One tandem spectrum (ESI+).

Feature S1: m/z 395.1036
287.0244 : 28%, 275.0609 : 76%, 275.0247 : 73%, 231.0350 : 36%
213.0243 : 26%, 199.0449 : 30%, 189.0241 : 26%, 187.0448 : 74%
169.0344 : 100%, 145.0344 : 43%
Ranked ion formulas (unconfirmed): C19H20N2NaO4S+ (score 0.18, explains 97%). RT 0.3 min.

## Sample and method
Organism listed for the study: Homo sapiens
Instrument: Q Exactive
Material: surface swab
Setting: house
Extract: ethanol
Project: Homechem LCMS data
Tags: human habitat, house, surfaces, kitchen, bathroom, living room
